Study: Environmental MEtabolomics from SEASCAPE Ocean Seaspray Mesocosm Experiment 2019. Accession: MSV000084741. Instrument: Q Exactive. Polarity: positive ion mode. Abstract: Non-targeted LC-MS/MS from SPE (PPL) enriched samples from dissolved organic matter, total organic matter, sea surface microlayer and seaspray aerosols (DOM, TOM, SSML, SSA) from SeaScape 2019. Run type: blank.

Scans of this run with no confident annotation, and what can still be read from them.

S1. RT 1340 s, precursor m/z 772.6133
57.0695 15 C4H9+
71.0851 27 C5H11+
73.0645 9 C4H9O+
85.1007 20 C6H13+
87.0437 8 C4H7O2+
89.0593 100 C4H9O2+
97.1010 7 C7H13+
117.0907 8 C6H13O2+
133.0855 44 C6H13O3+
177.1114 7 C8H17O4+
Annotation?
Tentatively CCCCCCCCCCCCCCCCCCOCCOCCOCCOCCOCCOCCOCCOCCOCCOCCOCCO or a related isomer (C40H82O12, [M+NH4]+). Likely class: Organooxygen compounds.
Candidates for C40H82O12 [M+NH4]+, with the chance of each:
- CCCCCCCCCCCCCCCCCCOCCOCCOCCOCCOCCOCCOCCOCCOCCOCCOCCO, p=57%
- other, p=43%

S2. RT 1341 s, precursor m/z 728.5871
57.0697 13 C4H9+
71.0852 26 C5H11+
83.0850 6 C6H11+
85.1008 24 C6H13+
87.0436 10 C4H7O2+
89.0593 100
97.1004 8 C7H13+
107.0695 7 C4H11O3+
133.0855 53
177.1118 8
Annotation?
Tentatively CCCCCCCCCCCCCCCCCCOCCOCCOCCOCCOCCOCCOCCOCCOCCOCCO or a related isomer (C38H78O11, [M+NH4]+). Likely class: Organooxygen compounds.
Candidates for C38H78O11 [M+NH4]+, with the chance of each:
- CCCCCCCCCCCCCCCCCCOCCOCCOCCOCCOCCOCCOCCOCCOCCOCCO, p=68%
- other, p=32%

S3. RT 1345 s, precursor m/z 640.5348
57.0697 10 C4H9+
69.0698 5 C5H9+
71.0853 20 C5H11+
85.1006 16 C6H13+
87.0438 7 C4H7O2+
89.0594 100
133.0858 44
177.1118 5
309.2403 25
582.5555 7
Which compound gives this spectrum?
Tentatively CCCCCCCCCCCCCCCCCCOCCOCCOCCOCCOCCOCCOCCOCCO or a related isomer (C34H70O9, [M+NH4]+). Likely class: Organooxygen compounds.
Candidates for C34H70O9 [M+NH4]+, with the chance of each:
- CCCCCCCCCCCCCCCCCCOCCOCCOCCOCCOCCOCCOCCOCCO, p=59%
- other, p=41%

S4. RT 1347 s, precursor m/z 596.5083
57.0693 12 C4H9+
71.0853 27 C5H11+
85.1008 30 C6H13+
89.0594 100
90.9847 6
107.0691 10 C4H11O3+
133.0854 45
177.1114 12
447.2446 7
514.3544 6
What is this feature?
Ion C32H70NO8+, likely [M+NH4]+ of C32H66O8; structure open. Likely class: Organooxygen compounds.
Candidates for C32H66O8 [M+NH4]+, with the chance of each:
- CCCCCCCCCCCCCCCCCCOCCOCCOCCOCCOCCOCCOCCO, p=49%
- other, p=51%

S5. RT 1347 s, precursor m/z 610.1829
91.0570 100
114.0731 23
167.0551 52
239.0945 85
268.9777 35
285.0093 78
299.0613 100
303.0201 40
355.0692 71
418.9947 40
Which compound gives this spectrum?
Reads as siloxane background ion.

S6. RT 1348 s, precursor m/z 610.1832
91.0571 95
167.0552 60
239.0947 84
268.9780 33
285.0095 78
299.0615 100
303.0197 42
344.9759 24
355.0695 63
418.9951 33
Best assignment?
Reads as siloxane background ion.

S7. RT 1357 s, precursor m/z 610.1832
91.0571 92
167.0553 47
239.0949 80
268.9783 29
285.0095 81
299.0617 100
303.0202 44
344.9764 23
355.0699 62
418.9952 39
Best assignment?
Reads as siloxane background ion.

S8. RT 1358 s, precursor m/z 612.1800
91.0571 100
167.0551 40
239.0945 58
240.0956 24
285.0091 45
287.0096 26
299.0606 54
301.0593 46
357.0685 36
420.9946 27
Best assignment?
Reads as siloxane background ion. This scan alone may not settle the call.

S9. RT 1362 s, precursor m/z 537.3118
71.0852 9 C5H11+
327.0776 100 C18H16O4P+
328.0812 3
397.1557 77 C23H26O4P+
398.1582 3
467.2339 32 C28H36O4P+
537.3123 4 C33H46O4P+ (precursor)
Identity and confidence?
Ion C33H46O4P+, likely [M+H]+ of C33H45O4P; structure open.
Candidates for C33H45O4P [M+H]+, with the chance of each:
- tris[4-(2-methylbutan-2-yl)phenyl] phosphate, CCC(C)(C)c1ccc(OP(=O)(Oc2ccc(C(C)(C)CC)cc2)Oc2ccc(C(C)(C)CC)cc2)cc1, p=49%
- tris[2-(2-methylbutan-2-yl)phenyl] phosphate, CCC(C)(C)c1ccccc1OP(=O)(Oc1ccccc1C(C)(C)CC)Oc1ccccc1C(C)(C)CC, p=5%
- other, p=46%

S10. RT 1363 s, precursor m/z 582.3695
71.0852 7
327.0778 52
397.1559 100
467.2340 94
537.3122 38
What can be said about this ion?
Mass differences fit C2H7N to 537.3122. Fragments with one fitting formula: 71.0852 C5H11+. Formula candidates: C35H53NO4P+ 0.24.

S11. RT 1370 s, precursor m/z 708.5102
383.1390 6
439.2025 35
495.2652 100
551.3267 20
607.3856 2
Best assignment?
Formula candidates: C44H71NO4P+ 0.16.

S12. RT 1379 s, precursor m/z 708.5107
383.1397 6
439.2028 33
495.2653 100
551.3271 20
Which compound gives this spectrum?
Formula candidates: C44H71NO4P+ 0.18.

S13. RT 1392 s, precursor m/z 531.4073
57.0696 7 C4H9+
71.0852 13 C5H11+
73.0281 13 C3H5O2+
77.0052 6 C2H5OS+
83.0851 2
85.1008 12 C6H13+
97.1010 4
105.0002 100 C3H5O2S+
123.0107 5 C3H7O3S+
146.0268 3
Identity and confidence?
Likely CCCCCCCCCCCCOC(=O)CCSCCC(=O)OCCCCCCC(O)CCCCC or a close isomer (C30H58O5S, [M+H]+). Likely class: Carboxylic acids and derivatives.
Candidates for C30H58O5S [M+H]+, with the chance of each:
- Didodecyl 3,3'-sulphinylbispropionate, CCCCCCCCCCCCOC(=O)CC[S+]([O-])CCC(=O)OCCCCCCCCCCCC, p=30%
- CCCCCCCCCCCCOC(=O)CCSCCC(=O)OCCCCCCC(O)CCCCC, p=5%
- CCCCCCCCCCCCOC(=O)CCSCC(O)C(=O)OCCCCCCCCCCCC, p=4%
- CC(C)CCCCCCCCCOC(=O)CC[S+]([O-])CCC(=O)OCCCCCCCCCC(C)C (in silico), p=3%
- CCCCCCCCCCCCOC(=O)CCSCCC(=O)OCCCCCCCCCCCCO (in silico), p=3%
- other, p=55%

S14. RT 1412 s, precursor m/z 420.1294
152.0161 9 C7H6NOS+
284.1103 7 C17H18NOS+
338.1562 10 C21H24NOS+
340.1747 8
364.0658 4
402.1186 100 C21H24NO3S2+
420.1293 44 C21H26NO4S2+ (precursor)
Best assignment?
Ion C21H26NO4S2+, likely [M+H]+ of C21H25NO4S2; structure open.

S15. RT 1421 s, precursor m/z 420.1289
72.9128 4
120.8440 4
152.0159 4 C7H6NOS+
184.0175 4
284.1082 8
338.1567 10 C21H24NOS+
340.1720 11 C21H26NOS+
346.0558 4 C17H16NO3S2+
402.1188 100 C21H24NO3S2+
420.1306 48 C21H26NO4S2+ (precursor)
What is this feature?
Ion C21H26NO4S2+, likely [M+H]+ of C21H25NO4S2; structure open.

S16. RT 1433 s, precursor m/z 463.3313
235.0876 2
239.0809 17 C14H11N2O2+
251.0811 100 C15H11N2O2+
252.0869 5
334.1776 2
350.1982 37 C22H26N2O2+•
351.2060 57 C22H27N2O2+
363.2066 17 C23H27N2O2+
364.2096 53
463.3326 7 C30H43N2O2+ (precursor)
What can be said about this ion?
Tentatively 1,4-bis(octylamino)anthracene-9,10-dione, CCCCCCCCNc1ccc(NCCCCCCCC)c2c1C(=O)c1ccccc1C2=O or a related isomer (C30H42N2O2, [M+H]+). Likely class: Anthracenes.
Candidates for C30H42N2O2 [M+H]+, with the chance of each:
- 1,4-bis(octylamino)anthracene-9,10-dione, CCCCCCCCNc1ccc(NCCCCCCCC)c2c1C(=O)c1ccccc1C2=O, p=26%
- 1,4-bis(2-ethylhexylamino)anthracene-9,10-dione, CCCCC(CC)CNc1ccc(NCC(CC)CCCC)c2c1C(=O)c1ccccc1C2=O, p=26%
- other, p=48%

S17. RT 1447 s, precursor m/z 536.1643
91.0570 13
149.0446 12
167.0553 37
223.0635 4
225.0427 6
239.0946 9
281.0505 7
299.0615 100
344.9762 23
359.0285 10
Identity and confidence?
Reads as siloxane background ion.

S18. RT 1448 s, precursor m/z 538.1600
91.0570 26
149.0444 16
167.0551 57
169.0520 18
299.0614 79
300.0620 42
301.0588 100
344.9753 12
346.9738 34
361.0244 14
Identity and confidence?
Fragments with one fitting formula: 149.0444 C5H9O5+.

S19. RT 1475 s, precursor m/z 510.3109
63.0515 2
132.0807 58 C9H10N+
136.0393 33 C7H6NO2+
248.1646 100 C15H22NO2+
398.1880 12
469.3180 2
510.3112 66 C33H40N3O2+ (precursor)
What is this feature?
[M+H]+ of C33H39N3O2, probably Cyasorb, CCCCCCCCOc1ccc(-c2nc(-c3ccc(C)cc3C)nc(-c3ccc(C)cc3C)n2)c(O)c1. Likely class: Phenol ethers.
Candidates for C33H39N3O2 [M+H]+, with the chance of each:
- Cyasorb, CCCCCCCCOc1ccc(-c2nc(-c3ccc(C)cc3C)nc(-c3ccc(C)cc3C)n2)c(O)c1, p=82%
- CCCCC(CC)COc1ccc(-c2nc(-c3ccc(C)cc3C)nc(-c3ccc(C)cc3C)n2)c(O)c1, p=3%
- other, p=15%

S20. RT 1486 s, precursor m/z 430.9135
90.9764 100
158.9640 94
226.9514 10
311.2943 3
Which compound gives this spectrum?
Reads as salt cluster ion (C6H6O12Na7+).

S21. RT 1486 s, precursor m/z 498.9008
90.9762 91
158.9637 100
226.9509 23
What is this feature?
Reads as salt cluster ion (C7H3O10F6Na6+).

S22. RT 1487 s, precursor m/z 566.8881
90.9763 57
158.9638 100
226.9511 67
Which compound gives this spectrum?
Reads as inorganic or metal-containing ion.

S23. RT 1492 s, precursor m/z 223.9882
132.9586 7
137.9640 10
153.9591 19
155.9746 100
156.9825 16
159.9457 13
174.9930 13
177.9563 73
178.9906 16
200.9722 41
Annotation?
Reads as inorganic or metal-containing ion.

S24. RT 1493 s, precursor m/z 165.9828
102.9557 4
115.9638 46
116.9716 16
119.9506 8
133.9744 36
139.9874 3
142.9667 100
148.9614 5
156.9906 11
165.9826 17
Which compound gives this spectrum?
Reads as inorganic or metal-containing ion.

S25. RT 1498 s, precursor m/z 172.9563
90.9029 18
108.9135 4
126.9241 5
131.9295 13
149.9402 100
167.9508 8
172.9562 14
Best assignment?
Reads as inorganic or metal-containing ion.

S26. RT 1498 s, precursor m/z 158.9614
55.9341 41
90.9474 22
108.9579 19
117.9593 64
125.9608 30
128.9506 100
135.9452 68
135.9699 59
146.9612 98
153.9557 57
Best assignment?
Reads as inorganic or metal-containing ion.

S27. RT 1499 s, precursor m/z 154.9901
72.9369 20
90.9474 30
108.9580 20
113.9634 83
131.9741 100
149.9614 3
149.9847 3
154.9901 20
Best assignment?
Reads as inorganic or metal-containing ion.

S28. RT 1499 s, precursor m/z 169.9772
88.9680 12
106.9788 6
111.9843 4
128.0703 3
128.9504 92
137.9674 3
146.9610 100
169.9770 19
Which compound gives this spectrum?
Reads as inorganic or metal-containing ion.

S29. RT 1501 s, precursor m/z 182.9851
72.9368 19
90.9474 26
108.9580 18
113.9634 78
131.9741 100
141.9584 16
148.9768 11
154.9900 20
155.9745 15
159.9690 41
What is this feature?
Reads as inorganic or metal-containing ion.

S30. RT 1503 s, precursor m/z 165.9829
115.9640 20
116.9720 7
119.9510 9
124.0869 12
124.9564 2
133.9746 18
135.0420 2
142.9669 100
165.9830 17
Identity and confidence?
Reads as inorganic or metal-containing ion.

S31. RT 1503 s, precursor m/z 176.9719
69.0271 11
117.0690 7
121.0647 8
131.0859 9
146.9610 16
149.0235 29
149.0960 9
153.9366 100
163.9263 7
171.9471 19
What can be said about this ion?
Reads as inorganic or metal-containing ion. This scan alone may not settle the call.

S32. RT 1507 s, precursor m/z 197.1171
107.0852 27 C8H11+
113.0819 30
133.1009 23 C10H13+
135.1168 44 C10H15+
137.0816 15
155.0928 68
161.0960 28 C11H13O+
179.0917 22
179.1059 100 C11H15O2+
197.1160 78 C11H17O3+ (precursor)
Identity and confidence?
[M+H]+ of C11H16O3, probably Loliolide, CC1(C)CC(O)CC2(C)OC(=O)C=C12.
Candidates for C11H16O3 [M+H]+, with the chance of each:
- Loliolide, CC1(C)CC(O)CC2(C)OC(=O)C=C12, p=78%
- other, p=22%

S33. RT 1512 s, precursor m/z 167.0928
79.0540 22
81.0440 11 C4H5N2+
122.0711 70 C6H8N3+
125.0820 24 C5H9N4+
139.0976 51 C6H11N4+
142.9657 11
143.9669 18
149.0222 10
150.0651 12 C7H8N3O+
167.0916 100 C7H11N4O+ (precursor)
Best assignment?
Ion C7H11N4O+, likely [M+H]+ of C7H10N4O; structure open. Likely class: Diazines.
Candidates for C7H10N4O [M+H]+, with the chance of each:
- 4-amino-5-formamidomethyl-2-methylpyrimidine, Cc1ncc(CNC=O)c(N)n1, p=36%
- other, p=64%

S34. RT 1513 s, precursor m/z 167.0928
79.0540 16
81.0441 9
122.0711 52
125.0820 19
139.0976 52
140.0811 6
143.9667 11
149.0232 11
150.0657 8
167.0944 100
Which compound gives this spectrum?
Mass differences fit NH3 to 150.0657, CO to 139.0976, C2H2O to 125.0820, CH3NO to 122.0711. Formula candidates: C7H11N4O+ 0.89. If C7H11N4O+: fragment formulas: 150.0657 C7H8N3O+, 140.0811 C6H10N3O+, 139.0976 C6H11N4+, 125.0820 C5H9N4+, 122.0711 C6H8N3+, 81.0441 C4H5N2+.
